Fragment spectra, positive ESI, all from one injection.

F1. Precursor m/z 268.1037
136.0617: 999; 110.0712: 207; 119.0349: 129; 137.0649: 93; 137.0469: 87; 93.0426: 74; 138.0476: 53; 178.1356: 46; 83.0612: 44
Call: [M+H]+ of C10H13N5O4, probably Adenosine, Nc1ncnc2c1ncn2C1OC(CO)C(O)C1O. RT 19 s.
Peak assignments: 137.0469 = C5H5N4O+; 136.0617 = C5H6N5+ protonated adenine; 110.0712 = C5H8N3+; 83.0612 = C4H7N2+
Chance of each structure for C10H13N5O4 [M+H]+: Adenosine, Nc1ncnc2c1ncn2C1OC(CO)C(O)C1O, p=0.89; other, p=0.11

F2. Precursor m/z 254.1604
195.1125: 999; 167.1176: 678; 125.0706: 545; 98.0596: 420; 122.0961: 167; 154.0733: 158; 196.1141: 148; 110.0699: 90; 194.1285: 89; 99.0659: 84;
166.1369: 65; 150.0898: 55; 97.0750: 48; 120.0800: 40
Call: [M+H]+ of C11H19N5O2; a weak lead is Verpacamide A, NC(N)=NCCCC1NC(=O)C2CCCN2C1=O or something close to it. RT 26 s.
Peak assignments: 195.1125 = C10H15N2O2+; 194.1285 = C10H16N3O+; 167.1176 = C9H15N2O+; 154.0733 = C5H8N5O+; 125.0706 = C6H9N2O+; 122.0961 = C8H12N+; 120.0800 = C8H10N+; 110.0699 = C5H8N3+; 98.0596 = C5H8NO+; 97.0750 = C5H9N2+
Chance of each structure for C11H19N5O2 [M+H]+: Verpacamide A, NC(N)=NCCCC1NC(=O)C2CCCN2C1=O, p=0.66; other, p=0.34

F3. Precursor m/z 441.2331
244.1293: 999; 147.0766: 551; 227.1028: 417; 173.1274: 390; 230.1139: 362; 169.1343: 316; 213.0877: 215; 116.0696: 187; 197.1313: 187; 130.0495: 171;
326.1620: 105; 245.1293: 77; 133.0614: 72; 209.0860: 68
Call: Ion C20H33N4O7+, likely [M+H]+ of C20H32N4O7; structure open. RT 64 s.
Peak assignments: 245.1293 = C14H17N2O2+; 244.1293 = C10H18N3O4+; 230.1139 = C9H16N3O4+; 227.1028 = C10H15N2O4+; 213.0877 = C9H13N2O4+; 209.0860 = C5H13N4O5+; 197.1313 = C15H17+; 173.1274 = C8H17N2O2+; 169.1343 = C9H17N2O+; 147.0766 = C5H11N2O3+; 133.0614 = C4H9N2O3+; 130.0495 = C5H8NO3+; 116.0696 = C5H10NO2+

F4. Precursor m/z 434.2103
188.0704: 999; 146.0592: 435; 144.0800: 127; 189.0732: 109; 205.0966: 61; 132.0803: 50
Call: Ion C22H32N3O4S+, likely [M+H]+ of C22H31N3O4S; structure open. RT 66 s.
Peak assignments: 205.0966 = C11H13N2O2+; 188.0704 = C11H10NO2+; 146.0592 = C9H8NO+; 144.0800 = C10H10N+; 132.0803 = C9H10N+

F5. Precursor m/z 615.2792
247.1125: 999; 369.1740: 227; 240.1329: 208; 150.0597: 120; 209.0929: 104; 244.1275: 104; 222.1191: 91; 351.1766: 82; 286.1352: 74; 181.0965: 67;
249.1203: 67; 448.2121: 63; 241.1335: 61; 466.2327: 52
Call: Ion C26H43N6O9S+, likely [M+H]+ of C26H42N6O9S; structure open. RT 85 s.
Peak assignments: 222.1191 = C6H16N5O4+; 181.0965 = C9H13N2O2+; 150.0597 = C5H12NO2S+
Chance of each structure for C26H42N6O9S [M+H]+: CSCCC(NC(=O)C1CCCN1C(=O)C(CCC(=O)O)NC(=O)C(CCCCN)NC(=O)C1CCC(=O)N1)C(=O)O (in silico), p=0.21; other, p=0.79

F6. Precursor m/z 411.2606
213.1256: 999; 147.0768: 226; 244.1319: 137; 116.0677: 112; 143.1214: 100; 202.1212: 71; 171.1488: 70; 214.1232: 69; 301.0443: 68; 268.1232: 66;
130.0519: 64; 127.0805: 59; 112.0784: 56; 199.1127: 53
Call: [M+H]+ of C20H34N4O5; a weak lead is CC(C)C(N)C(=O)NC(C(=O)N1CCCC1C(=O)N1CCCC1C(=O)O)C(C)C or something close to it. Likely class: Polypeptides. RT 93 s.
Peak assignments: 244.1319 = C10H18N3O4+; 214.1232 = C14H16NO+; 199.1127 = C14H15O+; 171.1488 = C9H19N2O+; 147.0768 = C5H11N2O3+
Chance of each structure for C20H34N4O5 [M+H]+: CC(C)C(N)C(=O)NC(C(=O)N1CCCC1C(=O)N1CCCC1C(=O)O)C(C)C, p=0.68; other, p=0.32

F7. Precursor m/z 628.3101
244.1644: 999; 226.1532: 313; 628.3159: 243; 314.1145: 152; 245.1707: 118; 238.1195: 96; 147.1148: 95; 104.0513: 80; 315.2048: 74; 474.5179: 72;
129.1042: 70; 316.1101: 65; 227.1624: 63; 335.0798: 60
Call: Ion C27H46N7O8S+, likely [M+H]+ of C27H45N7O8S; structure open. RT 95 s.
Peak assignments: 628.3159 = C27H46N7O8S+ (precursor); 244.1644 = C11H22N3O3+; 147.1148 = C11H15+
Chance of each structure for C27H45N7O8S [M+H]+: CSCCC(NC(=O)C(C)NC(=O)C1CCC(=O)N1)C(=O)NC(C)C(=O)N1CCCC1C(=O)NC(CCCCN)C(=O)O (in silico), p=0.19; other, p=0.81

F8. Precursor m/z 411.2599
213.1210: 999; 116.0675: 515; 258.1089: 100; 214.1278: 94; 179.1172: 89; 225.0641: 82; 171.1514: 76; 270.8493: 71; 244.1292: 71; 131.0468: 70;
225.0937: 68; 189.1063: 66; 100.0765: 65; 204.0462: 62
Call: [M+H]+ of C20H34N4O5; probably CC(C)C(N)C(=O)NC(C(=O)N1CCCC1C(=O)N1CCCC1C(=O)O)C(C)C or a near isomer. Likely class: Polypeptides. RT 123 s.
Peak assignments: 258.1089 = C10H16N3O5+; 244.1292 = C10H18N3O4+; 179.1172 = C10H15N2O+; 131.0468 = C4H7N2O3+; 100.0765 = C5H10NO+
Chance of each structure for C20H34N4O5 [M+H]+: CC(C)C(N)C(=O)NC(C(=O)N1CCCC1C(=O)N1CCCC1C(=O)O)C(C)C, p=0.73; other, p=0.27

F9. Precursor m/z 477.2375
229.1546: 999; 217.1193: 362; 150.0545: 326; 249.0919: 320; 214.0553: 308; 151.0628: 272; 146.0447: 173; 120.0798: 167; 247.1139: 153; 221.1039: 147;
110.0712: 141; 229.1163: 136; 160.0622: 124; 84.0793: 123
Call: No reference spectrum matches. Formula: undetermined. Fragments with one fitting formula: 84.0793 C5H10N+. RT 127 s.

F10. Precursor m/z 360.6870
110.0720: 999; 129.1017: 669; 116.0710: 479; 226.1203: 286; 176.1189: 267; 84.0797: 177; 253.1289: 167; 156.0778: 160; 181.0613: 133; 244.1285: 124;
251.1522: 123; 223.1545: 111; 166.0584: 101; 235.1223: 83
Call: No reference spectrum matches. Formula: undetermined. Fragments with one fitting formula: 116.0710 C5H10NO2+, 84.0797 C5H10N+. Often a marker: 84.0797 (lysine or pipecolate immonium); isomers are possible. RT 132 s.

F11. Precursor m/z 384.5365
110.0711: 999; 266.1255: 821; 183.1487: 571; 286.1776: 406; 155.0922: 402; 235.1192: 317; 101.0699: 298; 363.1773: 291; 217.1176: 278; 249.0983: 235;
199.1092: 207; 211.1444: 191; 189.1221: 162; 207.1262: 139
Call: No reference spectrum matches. Formula: undetermined. Fragments with one fitting formula: 101.0699 C4H9N2O+. RT 141 s.

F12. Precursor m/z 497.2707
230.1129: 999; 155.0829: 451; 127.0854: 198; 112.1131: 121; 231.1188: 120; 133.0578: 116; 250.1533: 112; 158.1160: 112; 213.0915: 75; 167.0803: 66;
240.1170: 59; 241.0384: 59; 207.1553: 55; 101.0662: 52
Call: [M+H]+ of C22H36N6O7; a weak lead is CCC(C)C(NC(=O)C1CCCN1C(=O)CN)C(=O)N1CCCC1C(=O)NC(CC(N)=O)C(=O)O or something close to it. A better scan would help confirm this. RT 143 s.
Peak assignments: 240.1170 = C7H18N3O6+; 230.1129 = C9H16N3O4+; 213.0915 = C14H13O2+; 207.1553 = C6H19N6O2+; 167.0803 = C8H11N2O2+; 155.0829 = C7H11N2O2+; 127.0854 = C6H11N2O+; 112.1131 = C7H14N+
Chance of each structure for C22H36N6O7 [M+H]+: CCC(C)C(NC(=O)C1CCCN1C(=O)CN)C(=O)N1CCCC1C(=O)NC(CC(N)=O)C(=O)O, p=0.30; CC(C)CC(NC(=O)C1CCCN1C(=O)CN)C(=O)N1CCCC1C(=O)NC(CC(N)=O)C(=O)O (in silico), p=0.09; other, p=0.61

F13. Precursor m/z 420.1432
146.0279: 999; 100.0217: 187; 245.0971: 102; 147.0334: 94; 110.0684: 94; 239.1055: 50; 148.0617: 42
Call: Ion C16H26N3O8S+, likely [M+H]+ of C16H25N3O8S; structure open. RT 144 s.
Peak assignments: 239.1055 = C8H19N2O4S+; 148.0617 = C5H10NO4+; 146.0279 = C5H8NO2S+; 100.0217 = C4H6NS+

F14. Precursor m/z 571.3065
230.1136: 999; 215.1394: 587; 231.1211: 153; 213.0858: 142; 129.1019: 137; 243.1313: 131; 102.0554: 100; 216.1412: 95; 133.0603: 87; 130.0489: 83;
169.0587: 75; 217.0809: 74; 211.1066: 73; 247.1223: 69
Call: Best ion formula, uncertain: C25H43N6O9+. RT 149 s.
Peak assignments: 247.1223 = C17H15N2+; 230.1136 = C9H16N3O4+; 215.1394 = C10H19N2O3+; 211.1066 = C10H15N2O3+; 133.0603 = C4H9N2O3+; 130.0489 = C5H8NO3+; 129.1019 = C6H13N2O+; 102.0554 = C4H8NO2+
Chance of each structure for C25H42N6O9 [M+H]+: CCC(C)C(NC(=O)C(N)CCC(=O)O)C(=O)NC(C(=O)N1CCCC1C(=O)NC(CC(N)=O)C(=O)O)C(C)C, p=0.29; other, p=0.71

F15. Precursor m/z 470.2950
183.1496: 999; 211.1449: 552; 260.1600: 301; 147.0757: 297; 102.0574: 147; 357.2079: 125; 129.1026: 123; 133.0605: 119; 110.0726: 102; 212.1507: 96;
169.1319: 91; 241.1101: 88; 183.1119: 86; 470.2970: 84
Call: Ion C22H40N5O6+, likely [M+H]+ of C22H39N5O6; structure open. Likely class: Polypeptides. A better scan would help confirm this. RT 152 s.
Peak assignments: 470.2970 = C22H40N5O6+ (precursor); 260.1600 = C11H22N3O4+; 241.1101 = C13H13N4O+; 211.1449 = C11H19N2O2+; 183.1496 = C10H19N2O+; 183.1119 = C9H15N2O2+; 147.0757 = C5H11N2O3+; 133.0605 = C4H9N2O3+; 129.1026 = C6H13N2O+

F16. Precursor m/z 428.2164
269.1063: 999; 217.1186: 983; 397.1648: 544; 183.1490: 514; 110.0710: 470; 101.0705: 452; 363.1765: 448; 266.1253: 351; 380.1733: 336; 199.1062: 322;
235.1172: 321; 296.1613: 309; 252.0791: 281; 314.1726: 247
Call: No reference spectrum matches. Formula candidates: C23H30N3O5+ (score 0.12, explains 93%). Fragments with one fitting formula: 101.0705 C4H9N2O+. RT 155 s.

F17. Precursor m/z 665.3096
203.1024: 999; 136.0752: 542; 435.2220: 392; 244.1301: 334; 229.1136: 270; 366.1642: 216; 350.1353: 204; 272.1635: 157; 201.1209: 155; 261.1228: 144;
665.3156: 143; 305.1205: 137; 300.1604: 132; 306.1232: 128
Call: Ion C30H45N6O11+, likely [M+H]+ of C30H44N6O11; structure open. RT 156 s.
Peak assignments: 665.3156 = C30H45N6O11+ (precursor); 300.1604 = C18H22NO3+; 261.1228 = C14H17N2O3+; 244.1301 = C10H18N3O4+; 229.1136 = C5H17N4O6+; 136.0752 = C8H10NO+

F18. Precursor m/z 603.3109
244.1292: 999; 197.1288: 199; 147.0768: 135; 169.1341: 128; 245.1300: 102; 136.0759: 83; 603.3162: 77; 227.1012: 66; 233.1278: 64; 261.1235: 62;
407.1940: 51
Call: [M+H]+ of C29H42N6O8; probably CC(C)C(N)C(=O)N1CCCC1C(=O)NC(Cc1ccc(O)cc1)C(=O)N1CCCC1C(=O)NC(CCC(N)=O)C(=O)O or a near isomer. RT 157 s.
Peak assignments: 603.3162 = C29H43N6O8+ (precursor); 261.1235 = C14H17N2O3+; 244.1292 = C10H18N3O4+; 233.1278 = C13H17N2O2+; 197.1288 = C10H17N2O2+; 169.1341 = C9H17N2O+; 147.0768 = C5H11N2O3+; 136.0759 = C8H10NO+
Chance of each structure for C29H42N6O8 [M+H]+: CC(C)C(N)C(=O)N1CCCC1C(=O)NC(Cc1ccc(O)cc1)C(=O)N1CCCC1C(=O)NC(CCC(N)=O)C(=O)O, p=0.78; other, p=0.22

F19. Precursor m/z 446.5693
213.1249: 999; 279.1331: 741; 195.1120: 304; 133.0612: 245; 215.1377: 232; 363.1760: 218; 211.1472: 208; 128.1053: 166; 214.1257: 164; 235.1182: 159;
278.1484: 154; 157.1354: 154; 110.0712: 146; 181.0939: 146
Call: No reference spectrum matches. Formula: undetermined. Fragments with one fitting formula: 157.1354 C8H17N2O+. RT 157 s.

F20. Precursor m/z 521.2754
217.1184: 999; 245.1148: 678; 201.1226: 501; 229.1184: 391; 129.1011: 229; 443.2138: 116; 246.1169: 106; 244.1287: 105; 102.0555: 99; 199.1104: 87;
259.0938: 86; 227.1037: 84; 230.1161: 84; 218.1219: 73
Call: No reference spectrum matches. Formula: undetermined. Fragments with one fitting formula: 102.0555 C4H8NO2+. RT 158 s.

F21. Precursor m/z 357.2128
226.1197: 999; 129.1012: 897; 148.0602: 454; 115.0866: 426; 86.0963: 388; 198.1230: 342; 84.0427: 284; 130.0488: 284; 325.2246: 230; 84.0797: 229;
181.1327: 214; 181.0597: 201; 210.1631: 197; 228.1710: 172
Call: Ion C16H29N4O5+, likely [M+H]+ of C16H28N4O5; structure open. RT 160 s.
Peak assignments: 228.1710 = C11H22N3O2+; 226.1197 = C10H16N3O3+; 198.1230 = C9H16N3O2+; 181.1327 = C10H17N2O+; 181.0597 = C8H9N2O3+; 148.0602 = C5H10NO4+; 130.0488 = C5H8NO3+; 129.1012 = C6H13N2O+; 115.0866 = C5H11N2O+; 86.0963 = C5H12N+; 84.0797 = C5H10N+
Chance of each structure for C16H28N4O5 [M+H]+: Pro-Gln-Ile, CCC(C)C(NC(=O)C(CCC(N)=O)NC(=O)C1CCCN1)C(=O)O, p=0.16; other, p=0.84

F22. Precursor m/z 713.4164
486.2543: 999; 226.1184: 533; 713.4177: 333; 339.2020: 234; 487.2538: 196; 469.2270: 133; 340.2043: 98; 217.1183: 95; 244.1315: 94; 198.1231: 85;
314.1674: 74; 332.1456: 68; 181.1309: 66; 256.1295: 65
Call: Ion C32H57N8O10+, likely [M+H]+ of C32H56N8O10; structure open. Likely class: Carboxylic acids and derivatives. A better scan would help confirm this. RT 160 s.
Peak assignments: 713.4177 = C32H57N8O10+ (precursor); 226.1184 = C10H16N3O3+; 198.1231 = C9H16N3O2+; 181.1309 = C5H17N4O3+

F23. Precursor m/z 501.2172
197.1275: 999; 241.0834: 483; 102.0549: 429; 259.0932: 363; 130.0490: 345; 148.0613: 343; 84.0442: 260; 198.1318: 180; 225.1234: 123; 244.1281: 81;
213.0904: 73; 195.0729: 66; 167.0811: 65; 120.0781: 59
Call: Ion C21H33N4O10+, likely [M+H]+ of C21H32N4O10; structure open. Likely class: Polypeptides. RT 162 s.
Peak assignments: 259.0932 = C10H15N2O6+; 244.1281 = C10H18N3O4+; 225.1234 = C11H17N2O3+; 213.0904 = C14H13O2+; 197.1275 = C10H17N2O2+; 195.0729 = C4H11N4O5+; 167.0811 = C8H11N2O2+; 148.0613 = C5H10NO4+; 130.0490 = C5H8NO3+; 102.0549 = C4H8NO2+; 84.0442 = C4H6NO+
Chance of each structure for C21H32N4O10 [M+H]+: CC(C)CC(NC(=O)C1CCC(=O)N1)C(=O)NC(CCC(=O)O)C(=O)NC(CCC(=O)O)C(=O)O (in silico), p=0.08; CCC(C)C(NC(=O)C1CCC(=O)N1)C(=O)NC(CCC(=O)O)C(=O)NC(CCC(=O)O)C(=O)O (in silico), p=0.07; other, p=0.85

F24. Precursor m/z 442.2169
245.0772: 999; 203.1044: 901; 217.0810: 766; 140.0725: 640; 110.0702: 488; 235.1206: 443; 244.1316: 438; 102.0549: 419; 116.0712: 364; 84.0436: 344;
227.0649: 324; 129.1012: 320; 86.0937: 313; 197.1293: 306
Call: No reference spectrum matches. Formula candidates: C20H32N3O8+ (score 0.09, explains 89%). Fragments with one fitting formula: 116.0712 C5H10NO2+, 102.0549 C4H8NO2+. RT 163 s.

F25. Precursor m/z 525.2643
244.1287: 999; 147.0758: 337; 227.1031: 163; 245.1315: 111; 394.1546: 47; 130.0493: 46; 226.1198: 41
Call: Ion C23H37N6O8+, likely [M+H]+ of C23H36N6O8; structure open. RT 164 s.
Peak assignments: 394.1546 = C20H20N5O4+; 244.1287 = C10H18N3O4+; 147.0758 = C5H11N2O3+; 130.0493 = C5H8NO3+
Chance of each structure for C23H36N6O8 [M+H]+: CC(C)CC(NC(=O)CNC(=O)C1CCC(=O)N1)C(=O)N1CCCC1C(=O)NC(CCC(N)=O)C(=O)O (in silico), p=0.06; CCC(C)C(NC(=O)CNC(=O)C1CCC(=O)N1)C(=O)N1CCCC1C(=O)NC(CCC(N)=O)C(=O)O (in silico), p=0.04; other, p=0.90

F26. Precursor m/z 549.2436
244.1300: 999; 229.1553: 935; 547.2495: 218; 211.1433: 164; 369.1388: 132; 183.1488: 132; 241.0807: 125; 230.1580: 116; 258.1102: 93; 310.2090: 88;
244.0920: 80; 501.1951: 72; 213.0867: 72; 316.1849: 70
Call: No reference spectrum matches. Formula: undetermined. RT 167 s.

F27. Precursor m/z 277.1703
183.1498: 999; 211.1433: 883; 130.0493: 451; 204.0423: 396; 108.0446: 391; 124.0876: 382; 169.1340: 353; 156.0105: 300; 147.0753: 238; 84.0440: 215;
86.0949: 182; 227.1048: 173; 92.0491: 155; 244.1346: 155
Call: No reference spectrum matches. Formula: undetermined. Fragments with one fitting formula: 86.0949 C5H12N+. Often a marker: 86.0949 (leucine or isoleucine immonium); isomers are possible. RT 168 s.

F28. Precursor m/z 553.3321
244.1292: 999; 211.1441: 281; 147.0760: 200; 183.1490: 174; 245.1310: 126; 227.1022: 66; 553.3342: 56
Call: [M+H]+ of C26H44N6O7; a weak lead is CC(C)CC(N)C(=O)N1CCCC1C(=O)NC(C(=O)N1CCCC1C(=O)NC(CCC(N)=O)C(=O)O)C(C)C or something close to it. RT 169 s.
Peak assignments: 553.3342 = C26H45N6O7+ (precursor); 244.1292 = C10H18N3O4+; 211.1441 = C11H19N2O2+; 183.1490 = C10H19N2O+; 147.0760 = C5H11N2O3+
Chance of each structure for C26H44N6O7 [M+H]+: CC(C)CC(N)C(=O)N1CCCC1C(=O)NC(C(=O)N1CCCC1C(=O)NC(CCC(N)=O)C(=O)O)C(C)C, p=0.54; CCC(C)C(N)C(=O)N1CCCC1C(=O)NC(C(=O)N1CCCC1C(=O)NC(CCC(N)=O)C(=O)O)C(C)C (in silico), p=0.07; other, p=0.39

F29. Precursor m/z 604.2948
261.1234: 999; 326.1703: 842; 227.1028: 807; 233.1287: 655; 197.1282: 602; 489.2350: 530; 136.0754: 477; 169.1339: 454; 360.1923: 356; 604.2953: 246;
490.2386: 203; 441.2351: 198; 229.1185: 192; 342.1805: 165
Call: [M+H]+ of C29H41N5O9; probably beta-casochemotide-1, CC(C)C(NC(=O)C1CCCN1C(=O)C(N)Cc1ccc(O)cc1)C(=O)NC(CCC(=O)O)C(=O)N1CCCC1C(=O)O or a near isomer. Likely class: Polypeptides. RT 171 s.
Peak assignments: 604.2953 = C29H42N5O9+ (precursor); 489.2350 = C24H33N4O7+; 261.1234 = C14H17N2O3+; 233.1287 = C13H17N2O2+; 229.1185 = C10H17N2O4+; 227.1028 = C10H15N2O4+; 197.1282 = C10H17N2O2+; 169.1339 = C9H17N2O+; 136.0754 = C8H10NO+
Chance of each structure for C29H41N5O9 [M+H]+: beta-casochemotide-1, CC(C)C(NC(=O)C1CCCN1C(=O)C(N)Cc1ccc(O)cc1)C(=O)NC(CCC(=O)O)C(=O)N1CCCC1C(=O)O, p=0.74; other, p=0.26

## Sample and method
Acquired on: maXis
Sample: time: 0 h; treatment: Tyrosocholic acid; setting: bioreactor
Data set: Bile Acid Bioreactor Samples
Repository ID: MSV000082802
